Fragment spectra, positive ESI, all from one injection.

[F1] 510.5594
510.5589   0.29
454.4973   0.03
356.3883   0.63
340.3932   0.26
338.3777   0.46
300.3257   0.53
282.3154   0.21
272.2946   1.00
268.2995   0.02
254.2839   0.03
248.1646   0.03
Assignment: C34H72NO+; most likely C34H72NO as [M]+. No structure assigned. (p = 0.77). RT 71.2 min.
Ranked candidates for C34H72NO [M]+: CCCCCCCCCCCCCCCCC[N+](CCO)(CCCC)CCCCCCCCCCC (in silico): 0.14; not listed: 0.86
Assigned peaks: 272.2946 C17H38NO+; 282.3154 C19H40N+; 300.3257 C19H42NO+; 338.3777 C23H48N+; 340.3932 C23H50N+; 356.3883 C23H50NO+; 510.5589 C34H72NO+ (precursor)

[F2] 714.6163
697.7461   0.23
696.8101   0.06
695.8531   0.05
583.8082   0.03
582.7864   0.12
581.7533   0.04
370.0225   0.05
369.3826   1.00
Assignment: Best ion formula, uncertain: C49H80NO2+. This scan alone may not settle the call. Much of the strong signal is not assigned to this ion. RT 71.3 min.

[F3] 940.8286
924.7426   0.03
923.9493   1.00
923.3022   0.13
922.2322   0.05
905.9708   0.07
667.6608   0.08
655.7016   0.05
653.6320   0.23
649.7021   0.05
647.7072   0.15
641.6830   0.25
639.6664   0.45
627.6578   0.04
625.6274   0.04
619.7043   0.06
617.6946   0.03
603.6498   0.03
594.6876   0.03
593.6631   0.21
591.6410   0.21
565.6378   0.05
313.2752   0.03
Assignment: Best ion formula, uncertain: C60H110NO6+. Class: Glycerolipids. (p = 0.79). RT 71.3 min.
Assigned peaks: 591.6410 C41H83O+; 593.6631 C41H85O+; 639.6664 C42H87O3+; 647.7072 C45H91O+; 667.6608 C43H87O4+

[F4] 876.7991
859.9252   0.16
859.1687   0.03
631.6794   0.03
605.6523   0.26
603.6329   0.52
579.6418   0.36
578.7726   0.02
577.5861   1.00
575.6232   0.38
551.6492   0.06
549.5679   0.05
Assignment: Best ion formula, uncertain: C55H106NO6+. (p = 0.79). RT 71.5 min.
Assigned peaks: 577.5861 C39H77O2+; 579.6418 C40H83O+

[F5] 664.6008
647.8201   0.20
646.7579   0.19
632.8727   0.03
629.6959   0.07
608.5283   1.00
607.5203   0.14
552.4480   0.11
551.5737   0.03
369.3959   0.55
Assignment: Likely inorganic or metal-containing ion. This scan alone may not settle the call. (p = 0.78). RT 71.6 min.

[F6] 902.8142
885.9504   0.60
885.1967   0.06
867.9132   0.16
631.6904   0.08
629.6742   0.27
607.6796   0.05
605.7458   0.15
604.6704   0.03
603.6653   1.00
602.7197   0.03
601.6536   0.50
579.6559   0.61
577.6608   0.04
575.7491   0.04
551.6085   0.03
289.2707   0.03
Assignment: Best ion formula, uncertain: C57H108NO6+. RT 71.6 min.

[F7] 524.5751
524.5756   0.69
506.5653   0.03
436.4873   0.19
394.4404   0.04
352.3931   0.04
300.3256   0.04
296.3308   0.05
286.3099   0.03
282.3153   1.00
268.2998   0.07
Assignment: C35H74NO+; most likely C35H74NO as [M]+. No structure assigned. Class: Organonitrogen compounds. (p = 0.76). RT 71.6 min.
Assigned peaks: 268.2998 C18H38N+; 282.3153 C19H40N+; 296.3308 C20H42N+; 352.3931 C24H50N+; 436.4873 C30H62N+; 524.5756 C35H74NO+ (precursor)

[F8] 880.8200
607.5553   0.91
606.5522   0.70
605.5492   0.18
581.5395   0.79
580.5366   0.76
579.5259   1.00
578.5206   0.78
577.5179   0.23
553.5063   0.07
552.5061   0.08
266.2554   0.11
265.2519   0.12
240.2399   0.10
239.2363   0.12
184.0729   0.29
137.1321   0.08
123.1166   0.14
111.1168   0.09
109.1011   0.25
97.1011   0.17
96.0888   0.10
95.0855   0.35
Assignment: By mass alone: 111.1168 C8H15+, 97.1011 C7H13+. No formula scored well. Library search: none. RT 71.7 min.

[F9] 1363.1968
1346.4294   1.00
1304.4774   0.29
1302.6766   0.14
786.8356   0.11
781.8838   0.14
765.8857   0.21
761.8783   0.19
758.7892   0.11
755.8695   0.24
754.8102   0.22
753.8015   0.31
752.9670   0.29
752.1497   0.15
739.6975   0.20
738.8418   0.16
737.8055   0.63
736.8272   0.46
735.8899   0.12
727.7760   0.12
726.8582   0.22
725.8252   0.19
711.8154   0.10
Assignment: Best ion formula, uncertain: C94H156NO4+. Another ion of the same compound would help confirm this. Much of the strong signal is not assigned to this ion. RT 71.7 min.

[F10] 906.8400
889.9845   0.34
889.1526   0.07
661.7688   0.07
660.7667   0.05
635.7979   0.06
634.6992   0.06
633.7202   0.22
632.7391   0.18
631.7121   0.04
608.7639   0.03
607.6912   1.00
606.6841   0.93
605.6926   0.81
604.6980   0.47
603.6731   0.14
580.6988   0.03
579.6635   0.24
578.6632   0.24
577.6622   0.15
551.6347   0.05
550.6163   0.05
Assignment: Best ion formula, uncertain: C57H112NO6+. This scan alone may not settle the call. RT 71.8 min.

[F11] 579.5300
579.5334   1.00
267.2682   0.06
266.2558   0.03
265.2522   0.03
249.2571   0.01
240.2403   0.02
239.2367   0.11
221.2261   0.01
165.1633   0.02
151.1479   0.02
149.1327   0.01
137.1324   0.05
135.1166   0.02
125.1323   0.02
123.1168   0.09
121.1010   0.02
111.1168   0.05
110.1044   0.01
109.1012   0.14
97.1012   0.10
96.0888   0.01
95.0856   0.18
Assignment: By mass alone: 149.1327 C11H17+, 125.1323 C9H17+, 111.1168 C8H15+, 97.1012 C7H13+, 95.0856 C7H11+. Ranked ion formulas (unconfirmed): C37H71O4+ (score 0.17, explains 87%). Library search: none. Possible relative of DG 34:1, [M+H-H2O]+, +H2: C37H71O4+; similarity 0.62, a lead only. RT 71.8 min.

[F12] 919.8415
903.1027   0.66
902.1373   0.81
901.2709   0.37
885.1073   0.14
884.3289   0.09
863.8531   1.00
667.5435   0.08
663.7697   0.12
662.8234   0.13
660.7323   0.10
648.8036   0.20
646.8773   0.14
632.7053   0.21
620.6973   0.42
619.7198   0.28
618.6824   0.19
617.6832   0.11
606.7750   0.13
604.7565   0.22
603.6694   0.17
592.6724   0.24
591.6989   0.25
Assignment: Best ion formula, uncertain: C57H111N2O6+. Another ion of the same compound would help confirm this. RT 71.8 min.

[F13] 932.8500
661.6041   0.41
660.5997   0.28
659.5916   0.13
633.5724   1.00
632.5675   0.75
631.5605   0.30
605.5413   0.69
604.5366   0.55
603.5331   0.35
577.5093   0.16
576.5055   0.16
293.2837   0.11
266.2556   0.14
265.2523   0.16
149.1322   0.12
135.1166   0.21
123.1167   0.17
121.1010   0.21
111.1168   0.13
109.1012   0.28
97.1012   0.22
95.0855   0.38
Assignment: By mass alone: 111.1168 C8H15+, 97.1012 C7H13+. No formula scored well. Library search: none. RT 71.9 min.

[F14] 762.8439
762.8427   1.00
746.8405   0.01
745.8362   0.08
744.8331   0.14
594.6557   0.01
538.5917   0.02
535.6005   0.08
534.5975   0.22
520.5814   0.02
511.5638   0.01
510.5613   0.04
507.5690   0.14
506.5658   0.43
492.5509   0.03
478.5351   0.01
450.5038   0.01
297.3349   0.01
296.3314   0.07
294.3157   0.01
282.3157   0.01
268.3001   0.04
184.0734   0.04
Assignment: [M]+ of C52H108NO; a weak lead is hexadecyl-hydroxy-dioctadecylazanium, CCCCCCCCCCCCCCCCCC[N+](O)(CCCCCCCCCCCCCCCC)CCCCCCCCCCCCCCCCCC or something close to it. (p = 0.68). RT 71.9 min.
Ranked candidates for C52H108NO [M]+: hexadecyl-hydroxy-dioctadecylazanium, CCCCCCCCCCCCCCCCCC[N+](O)(CCCCCCCCCCCCCCCC)CCCCCCCCCCCCCCCCCC: 0.68; not listed: 0.32
Assigned peaks: 268.3001 C18H38N+; 296.3314 C20H42N+; 492.5509 C34H70N+; 506.5658 C35H72N+; 510.5613 C34H72NO+; 534.5975 C37H76N+; 538.5917 C36H76NO+; 744.8331 C52H106N+; 762.8427 C52H108NO+ (precursor)

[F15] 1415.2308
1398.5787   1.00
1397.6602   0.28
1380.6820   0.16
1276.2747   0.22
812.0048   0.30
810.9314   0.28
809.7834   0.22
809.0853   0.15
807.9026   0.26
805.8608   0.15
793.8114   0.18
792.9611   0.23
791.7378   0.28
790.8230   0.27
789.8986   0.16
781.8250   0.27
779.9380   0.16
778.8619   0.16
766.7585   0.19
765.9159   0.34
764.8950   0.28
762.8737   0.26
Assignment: Best ion formula, uncertain: C98H160NO4+. Another ion of the same compound would help confirm this. Much of the strong signal is not assigned to this ion. RT 71.9 min.

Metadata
Organism or sample type: Homo sapiens
Instrument: LTQ Orbitrap Velos
Preparation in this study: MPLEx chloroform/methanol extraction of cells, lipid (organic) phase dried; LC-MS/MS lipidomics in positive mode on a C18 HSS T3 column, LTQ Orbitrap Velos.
Treatment: icMERS-CoV infection
Method: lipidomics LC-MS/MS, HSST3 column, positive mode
Material: primary lung fibroblasts
Time: 24 h
Title: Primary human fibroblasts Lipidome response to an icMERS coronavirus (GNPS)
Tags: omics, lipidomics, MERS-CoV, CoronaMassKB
